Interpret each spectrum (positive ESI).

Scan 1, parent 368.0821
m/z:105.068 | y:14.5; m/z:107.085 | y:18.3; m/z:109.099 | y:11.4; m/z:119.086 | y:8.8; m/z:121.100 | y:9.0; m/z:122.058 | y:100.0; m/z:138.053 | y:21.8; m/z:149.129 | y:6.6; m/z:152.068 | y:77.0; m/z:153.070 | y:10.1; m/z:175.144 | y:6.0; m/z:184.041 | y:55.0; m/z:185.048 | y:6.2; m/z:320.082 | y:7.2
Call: By mass alone: 121.100 C9H13+, 107.085 C8H11+. Formula: undetermined. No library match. Elutes at 627 s. CE 27.

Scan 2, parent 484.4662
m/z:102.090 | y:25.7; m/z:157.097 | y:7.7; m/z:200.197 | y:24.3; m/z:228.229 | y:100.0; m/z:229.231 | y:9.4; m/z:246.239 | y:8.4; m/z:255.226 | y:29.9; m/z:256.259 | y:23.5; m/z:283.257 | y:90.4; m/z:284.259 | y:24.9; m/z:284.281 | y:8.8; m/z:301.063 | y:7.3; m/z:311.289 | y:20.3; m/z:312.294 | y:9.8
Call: Tentative composition C30H62NO3+. A better scan would help confirm this. Much of the strong signal is not assigned to this ion. Elutes at 626 s. CE 36.

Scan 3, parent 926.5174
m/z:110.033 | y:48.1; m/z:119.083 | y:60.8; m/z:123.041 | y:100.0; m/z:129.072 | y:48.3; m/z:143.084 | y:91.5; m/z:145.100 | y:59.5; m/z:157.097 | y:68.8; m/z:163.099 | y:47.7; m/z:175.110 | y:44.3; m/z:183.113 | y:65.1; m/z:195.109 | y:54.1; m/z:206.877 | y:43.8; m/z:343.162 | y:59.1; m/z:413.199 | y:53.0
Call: By mass alone: 145.100 C11H13+, 143.084 C11H11+, 110.033 C4H4N3O+. Formula: undetermined. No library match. Elutes at 630 s. CE 72.

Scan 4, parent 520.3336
m/z:104.105 | y:100.0 | ann:C5H14NO+; m/z:109.099 | y:5.7 | ann:C8H13+; m/z:124.997 | y:21.0; m/z:145.100 | y:8.3 | ann:C11H13+; m/z:146.981 | y:9.8; m/z:166.059 | y:9.0; m/z:184.070 | y:70.8
Call: Tentative composition C26H51NO7P+. A better scan would help confirm this. Elutes at 620 s. CE 39.

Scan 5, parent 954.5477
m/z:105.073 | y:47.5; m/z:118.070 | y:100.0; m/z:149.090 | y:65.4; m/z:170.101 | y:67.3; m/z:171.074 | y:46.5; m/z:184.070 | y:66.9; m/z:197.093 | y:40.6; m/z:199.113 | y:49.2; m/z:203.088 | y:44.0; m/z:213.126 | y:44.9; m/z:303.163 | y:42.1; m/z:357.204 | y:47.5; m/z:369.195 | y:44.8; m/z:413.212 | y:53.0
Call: By mass alone: 149.090 C5H13N2O3+. Formula: undetermined. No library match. Elutes at 630 s. CE 73.9.

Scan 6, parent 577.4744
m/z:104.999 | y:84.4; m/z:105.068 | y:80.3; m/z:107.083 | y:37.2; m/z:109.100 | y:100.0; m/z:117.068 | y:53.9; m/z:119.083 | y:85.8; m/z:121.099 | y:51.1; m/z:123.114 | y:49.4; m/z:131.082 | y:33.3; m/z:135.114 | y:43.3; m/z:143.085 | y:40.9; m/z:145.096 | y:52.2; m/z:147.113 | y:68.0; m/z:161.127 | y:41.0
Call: By mass alone: 143.085 C11H11+, 109.100 C8H13+. Formula: undetermined. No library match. Elutes at 628 s. CE 44.

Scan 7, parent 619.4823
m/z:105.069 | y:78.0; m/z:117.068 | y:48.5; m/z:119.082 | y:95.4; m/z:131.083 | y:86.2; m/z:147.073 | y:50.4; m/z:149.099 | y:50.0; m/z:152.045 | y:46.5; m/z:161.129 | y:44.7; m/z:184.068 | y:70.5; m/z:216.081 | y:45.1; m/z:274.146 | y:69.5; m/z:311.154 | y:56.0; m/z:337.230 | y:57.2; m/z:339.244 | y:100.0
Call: By mass alone: 117.068 C9H9+, 105.069 C8H9+. Formula: undetermined. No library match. Elutes at 626 s. CE 47.

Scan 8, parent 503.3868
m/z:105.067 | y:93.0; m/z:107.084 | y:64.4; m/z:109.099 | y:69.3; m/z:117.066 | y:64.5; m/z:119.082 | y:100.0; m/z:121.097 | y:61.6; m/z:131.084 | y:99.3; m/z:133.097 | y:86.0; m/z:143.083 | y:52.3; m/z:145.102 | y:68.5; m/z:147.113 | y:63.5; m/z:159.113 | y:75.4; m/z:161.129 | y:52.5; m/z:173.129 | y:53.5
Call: By mass alone: 143.083 C11H11+, 131.084 C10H11+, 107.084 C8H11+. Formula: undetermined. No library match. Elutes at 628 s. CE 38.

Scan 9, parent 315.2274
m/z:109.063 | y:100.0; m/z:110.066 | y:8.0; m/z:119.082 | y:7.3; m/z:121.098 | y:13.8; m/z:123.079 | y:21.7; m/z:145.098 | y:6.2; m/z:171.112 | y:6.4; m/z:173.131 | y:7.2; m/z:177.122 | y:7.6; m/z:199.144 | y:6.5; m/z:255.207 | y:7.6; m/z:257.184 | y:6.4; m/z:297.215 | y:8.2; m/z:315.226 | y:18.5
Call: Tentative composition C19H32NaO2+. A better scan would help confirm this. Elutes at 630 s. CE 23.

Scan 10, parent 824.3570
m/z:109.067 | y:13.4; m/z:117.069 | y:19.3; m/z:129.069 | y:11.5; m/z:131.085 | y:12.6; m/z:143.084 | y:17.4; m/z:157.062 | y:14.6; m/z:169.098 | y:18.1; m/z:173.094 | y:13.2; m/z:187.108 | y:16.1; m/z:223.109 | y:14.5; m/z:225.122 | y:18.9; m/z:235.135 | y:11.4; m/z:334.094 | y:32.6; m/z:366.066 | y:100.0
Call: By mass alone: 143.084 C11H11+, 131.085 C10H11+, 129.069 C10H9+, 117.069 C9H9+. Formula: undetermined. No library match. Elutes at 630 s. CE 63.

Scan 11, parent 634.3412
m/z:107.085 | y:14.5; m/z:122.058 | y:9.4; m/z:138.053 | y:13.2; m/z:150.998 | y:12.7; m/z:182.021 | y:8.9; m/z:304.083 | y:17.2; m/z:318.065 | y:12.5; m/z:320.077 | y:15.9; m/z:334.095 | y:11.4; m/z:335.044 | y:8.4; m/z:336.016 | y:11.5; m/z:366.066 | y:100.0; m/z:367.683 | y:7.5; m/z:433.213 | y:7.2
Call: By mass alone: 107.085 C8H11+. Formula: undetermined. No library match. Elutes at 627 s. CE 48.

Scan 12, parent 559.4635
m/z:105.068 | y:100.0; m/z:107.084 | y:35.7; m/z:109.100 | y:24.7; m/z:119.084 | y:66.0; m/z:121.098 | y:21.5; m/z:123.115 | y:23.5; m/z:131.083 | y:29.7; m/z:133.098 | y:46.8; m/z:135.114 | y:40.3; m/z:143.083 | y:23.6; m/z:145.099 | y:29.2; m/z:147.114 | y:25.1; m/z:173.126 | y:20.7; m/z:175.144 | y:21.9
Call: By mass alone: 145.099 C11H13+, 123.115 C9H15+, 119.084 C9H11+, 109.100 C8H13+, 105.068 C8H9+. Formula: undetermined. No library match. Elutes at 623 s. CE 42.

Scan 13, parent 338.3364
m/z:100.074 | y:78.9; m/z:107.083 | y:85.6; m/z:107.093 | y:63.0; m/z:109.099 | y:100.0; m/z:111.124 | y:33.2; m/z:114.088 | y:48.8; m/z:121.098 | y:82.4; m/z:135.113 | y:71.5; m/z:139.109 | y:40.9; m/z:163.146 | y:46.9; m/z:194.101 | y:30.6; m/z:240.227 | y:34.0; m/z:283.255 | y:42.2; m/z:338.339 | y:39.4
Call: Formula: undetermined. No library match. Elutes at 620 s. CE 24.6.

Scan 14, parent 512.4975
m/z:102.090 | y:12.9 | ann:C5H12NO+; m/z:228.225 | y:7.4; m/z:256.259 | y:88.3; m/z:257.265 | y:9.4; m/z:274.268 | y:9.1; m/z:283.260 | y:100.0 | ann:C18H35O2+; m/z:284.262 | y:11.3; m/z:311.290 | y:9.0; m/z:512.496 | y:5.3 | ann:precursor
Call: Ion formula C32H66NO3+; adduct and structure open. A better scan would help confirm this. Elutes at 629 s. CE 39.

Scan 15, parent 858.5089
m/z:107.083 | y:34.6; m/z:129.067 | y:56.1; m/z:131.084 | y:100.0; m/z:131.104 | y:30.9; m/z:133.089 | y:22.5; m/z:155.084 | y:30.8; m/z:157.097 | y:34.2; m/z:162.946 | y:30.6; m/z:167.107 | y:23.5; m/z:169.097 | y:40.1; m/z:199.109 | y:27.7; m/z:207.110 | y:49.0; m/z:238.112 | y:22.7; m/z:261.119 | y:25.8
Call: By mass alone: 155.084 C12H11+, 131.084 C10H11+. Formula: undetermined. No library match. Elutes at 627 s. CE 66.

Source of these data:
Source: Homo sapiens
MS platform: Agilent 6550 QTOF
Run details: material: follicular fluid; method: RPLC positive mode; clinical group: unexplained infertility; sample source: Follicular fluid; fertility status: UI
Dataset: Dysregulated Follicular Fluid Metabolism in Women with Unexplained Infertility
